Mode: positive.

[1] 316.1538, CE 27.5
58.0659	79	C3H8N+
121.0650	372	C8H9O+
150.0915	220	C9H12NO+
225.0909	369	C15H13O2+ (loss of C3H9NO2)
253.0857	618	C16H13O3+ (loss of C2H9NO)
254.0936	75	C16H14O3+•
270.0892	161	C16H14O4+•
280.1889	71
285.1112	83	C17H17O4+ (loss of CH5N)
316.1536	999	C18H22NO4+ (precursor)
What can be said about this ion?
Ion C18H22NO4+, likely [M+H]+ of C18H21NO4; structure open.

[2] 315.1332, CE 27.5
69.0341	65	C4H5O+
79.0549	34
81.0707	79	C6H9+
125.0596	53	C7H9O2+
153.0547	42	C8H9O3+
170.0601	41	C11H8NO+
198.0554	146	C12H8NO2+
200.0949	75
216.0656	999	C12H10NO3+ (loss of C5H9NO)
315.1340	880	C17H19N2O4+ (precursor)
Identity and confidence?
Best ion formula, uncertain: C17H19N2O4+.

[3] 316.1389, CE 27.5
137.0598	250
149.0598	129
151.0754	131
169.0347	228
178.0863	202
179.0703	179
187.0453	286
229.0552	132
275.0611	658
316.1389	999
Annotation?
Best ion formula, uncertain: C14H22NO7+.

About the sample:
Source given for the study: Coptis chinensis
Acquired on: Q Exactive
Dataset: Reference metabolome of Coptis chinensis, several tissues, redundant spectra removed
